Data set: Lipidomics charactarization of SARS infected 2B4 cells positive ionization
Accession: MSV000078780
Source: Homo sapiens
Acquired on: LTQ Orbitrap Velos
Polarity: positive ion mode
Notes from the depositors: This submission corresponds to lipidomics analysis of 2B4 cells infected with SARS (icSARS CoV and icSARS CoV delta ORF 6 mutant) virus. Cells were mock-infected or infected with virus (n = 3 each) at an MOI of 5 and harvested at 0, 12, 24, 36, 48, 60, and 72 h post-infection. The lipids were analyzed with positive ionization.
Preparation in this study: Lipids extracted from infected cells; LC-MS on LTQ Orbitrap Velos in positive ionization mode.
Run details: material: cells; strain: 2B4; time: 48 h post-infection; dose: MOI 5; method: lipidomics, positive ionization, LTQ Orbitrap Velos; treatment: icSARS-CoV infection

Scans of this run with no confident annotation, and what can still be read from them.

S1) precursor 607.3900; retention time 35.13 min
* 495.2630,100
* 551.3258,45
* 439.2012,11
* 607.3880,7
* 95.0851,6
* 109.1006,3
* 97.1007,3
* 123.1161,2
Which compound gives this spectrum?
C38H56O4P+; most likely C38H55O4P as [M+H]+. No structure assigned. Confidence 0.80.
Possible structures for C38H55O4P [M+H]+ (probability): 0.15 CC(C)(C)c1ccc(OP(=O)(Oc2ccc(C(C)(C)C)cc2C(C)(C)C)Oc2ccc(C(C)(C)C)cc2C(C)(C)C)cc1 (in silico) | 0.06 (2-tert-butylphenyl) bis(2,4-ditert-butylphenyl) phosphate, CC(C)(C)c1ccc(OP(=O)(Oc2ccccc2C(C)(C)C)Oc2ccc(C(C)(C)C)cc2C(C)(C)C)c(C(C)(C)C)c1 | 0.79 other
Assigned peaks: 607.3880 C38H56O4P+ (precursor) | 551.3258 C34H48O4P+ (loss of C4H8) | 495.2630 C30H40O4P+ | 439.2012 C26H32O4P+ | 95.0851 C7H11+

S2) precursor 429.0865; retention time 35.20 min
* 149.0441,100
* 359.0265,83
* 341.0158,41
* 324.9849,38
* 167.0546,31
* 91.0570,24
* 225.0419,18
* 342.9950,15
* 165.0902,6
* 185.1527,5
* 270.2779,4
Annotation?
Likely siloxane background ion. Confidence 0.95.

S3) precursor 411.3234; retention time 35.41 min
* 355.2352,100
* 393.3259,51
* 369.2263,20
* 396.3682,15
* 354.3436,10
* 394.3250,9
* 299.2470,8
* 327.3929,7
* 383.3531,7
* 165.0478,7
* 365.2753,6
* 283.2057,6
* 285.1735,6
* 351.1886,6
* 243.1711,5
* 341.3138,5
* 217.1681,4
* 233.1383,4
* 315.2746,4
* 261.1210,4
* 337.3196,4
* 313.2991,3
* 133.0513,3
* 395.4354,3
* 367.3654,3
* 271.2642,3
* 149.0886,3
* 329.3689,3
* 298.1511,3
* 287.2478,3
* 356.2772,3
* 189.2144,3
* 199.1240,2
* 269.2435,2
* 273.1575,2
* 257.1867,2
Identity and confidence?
Best ion formula, uncertain: C28H43O2+. A better scan would help confirm this.

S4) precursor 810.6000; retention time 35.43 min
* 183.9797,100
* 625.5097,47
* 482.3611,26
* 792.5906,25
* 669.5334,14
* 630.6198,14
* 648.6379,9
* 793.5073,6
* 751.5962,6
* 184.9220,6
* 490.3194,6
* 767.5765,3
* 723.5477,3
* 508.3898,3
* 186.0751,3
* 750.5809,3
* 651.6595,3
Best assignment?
Best ion formula, uncertain: C46H85NO8P+. A better scan would help confirm this.

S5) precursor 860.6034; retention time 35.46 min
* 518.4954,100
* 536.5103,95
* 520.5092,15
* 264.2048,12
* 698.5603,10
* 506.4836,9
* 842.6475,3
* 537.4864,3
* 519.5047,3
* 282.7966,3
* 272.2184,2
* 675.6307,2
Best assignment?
Composition C46H86NO13+; not identified further. A better scan would help confirm this.

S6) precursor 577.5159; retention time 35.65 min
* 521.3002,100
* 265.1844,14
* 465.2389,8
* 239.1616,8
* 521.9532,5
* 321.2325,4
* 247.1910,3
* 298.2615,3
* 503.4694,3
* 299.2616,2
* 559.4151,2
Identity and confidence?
Best ion formula, uncertain: C37H69O4+. A better scan would help confirm this. Much of the strong signal is not assigned to this ion.

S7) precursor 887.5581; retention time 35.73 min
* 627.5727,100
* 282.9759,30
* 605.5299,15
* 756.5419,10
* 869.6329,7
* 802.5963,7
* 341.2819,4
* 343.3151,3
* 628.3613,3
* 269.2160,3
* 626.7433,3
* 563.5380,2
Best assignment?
Best ion formula, uncertain: C47H84O13P+. A better scan would help confirm this.

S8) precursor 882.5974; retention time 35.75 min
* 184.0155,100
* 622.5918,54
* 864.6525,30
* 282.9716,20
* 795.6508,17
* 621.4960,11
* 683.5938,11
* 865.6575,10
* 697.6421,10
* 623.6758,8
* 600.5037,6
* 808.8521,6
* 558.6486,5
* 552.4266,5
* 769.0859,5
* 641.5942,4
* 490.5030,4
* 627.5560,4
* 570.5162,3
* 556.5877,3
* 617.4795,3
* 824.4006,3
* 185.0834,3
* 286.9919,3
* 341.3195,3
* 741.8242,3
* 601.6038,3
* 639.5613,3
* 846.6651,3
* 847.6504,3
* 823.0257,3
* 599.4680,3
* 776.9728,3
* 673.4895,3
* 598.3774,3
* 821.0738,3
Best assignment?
Best ion formula, uncertain: C52H85NO8P+. Confidence 0.56.
Assigned peaks: 683.5938 C45H79O4+ | 622.5918 C43H76NO+ | 621.4960 C38H70O4P+ | 184.0155 C7H7NO3P+

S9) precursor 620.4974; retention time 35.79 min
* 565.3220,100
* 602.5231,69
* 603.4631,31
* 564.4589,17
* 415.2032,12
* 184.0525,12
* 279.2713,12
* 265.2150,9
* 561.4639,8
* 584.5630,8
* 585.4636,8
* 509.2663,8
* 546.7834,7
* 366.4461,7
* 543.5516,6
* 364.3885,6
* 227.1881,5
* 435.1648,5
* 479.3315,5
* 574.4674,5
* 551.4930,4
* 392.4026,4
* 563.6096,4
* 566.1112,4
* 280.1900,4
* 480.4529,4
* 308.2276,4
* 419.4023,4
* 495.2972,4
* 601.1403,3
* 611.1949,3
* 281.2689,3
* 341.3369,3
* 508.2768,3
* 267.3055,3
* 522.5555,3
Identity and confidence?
Composition C34H71NO6P+; not identified further. A better scan would help confirm this.

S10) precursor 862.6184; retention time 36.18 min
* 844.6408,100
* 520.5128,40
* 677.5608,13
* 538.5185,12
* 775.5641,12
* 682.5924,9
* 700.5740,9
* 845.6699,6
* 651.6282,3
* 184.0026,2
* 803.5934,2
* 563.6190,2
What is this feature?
Best ion formula, uncertain: C46H88NO13+. A better scan would help confirm this. Much of the strong signal is not assigned to this ion.

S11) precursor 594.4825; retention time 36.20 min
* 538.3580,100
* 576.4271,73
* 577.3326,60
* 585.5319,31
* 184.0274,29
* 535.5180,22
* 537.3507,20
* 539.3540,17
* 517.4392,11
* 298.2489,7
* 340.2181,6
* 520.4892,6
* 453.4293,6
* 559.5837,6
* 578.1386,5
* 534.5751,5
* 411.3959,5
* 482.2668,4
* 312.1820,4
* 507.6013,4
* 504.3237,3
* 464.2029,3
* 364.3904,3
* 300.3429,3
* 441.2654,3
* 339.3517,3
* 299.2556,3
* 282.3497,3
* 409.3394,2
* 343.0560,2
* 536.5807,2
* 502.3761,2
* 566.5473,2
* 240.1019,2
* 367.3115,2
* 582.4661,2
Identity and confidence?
Composition C32H69NO6P+; not identified further. A better scan would help confirm this. Much of the strong signal is not assigned to this ion.

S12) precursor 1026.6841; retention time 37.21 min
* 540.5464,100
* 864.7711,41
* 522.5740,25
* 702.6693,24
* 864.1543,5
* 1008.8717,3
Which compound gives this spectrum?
Best ion formula, uncertain: C52H100NO18+. A better scan would help confirm this. Much of the strong signal is not assigned to this ion.

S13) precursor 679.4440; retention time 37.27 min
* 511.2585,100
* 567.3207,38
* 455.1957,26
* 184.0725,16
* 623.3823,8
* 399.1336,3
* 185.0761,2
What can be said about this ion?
C42H64O5P+; most likely C42H63O5P as [M+H]+. No structure assigned. Class: Organic phosphoric acids and derivatives. Confidence 0.81.
Assigned peaks: 623.3823 C38H56O5P+ (loss of C4H8) | 567.3207 C34H48O5P+ | 511.2585 C30H40O5P+ | 455.1957 C26H32O5P+

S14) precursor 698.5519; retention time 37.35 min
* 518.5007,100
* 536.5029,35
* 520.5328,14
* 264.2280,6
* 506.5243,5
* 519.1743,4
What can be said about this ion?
Likely inorganic or metal-containing ion. Confidence 0.80.

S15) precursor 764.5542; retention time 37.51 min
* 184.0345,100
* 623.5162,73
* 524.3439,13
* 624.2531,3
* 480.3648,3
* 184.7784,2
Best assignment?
Best ion formula, uncertain: C44H79NO7P+. Much of the strong signal is not assigned to this ion.

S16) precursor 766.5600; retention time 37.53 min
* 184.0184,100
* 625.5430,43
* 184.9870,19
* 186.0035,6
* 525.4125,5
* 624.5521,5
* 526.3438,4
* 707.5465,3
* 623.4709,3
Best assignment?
Best ion formula, uncertain: C44H79NO7P+. What was isolated is the M+2 isotope of that ion.
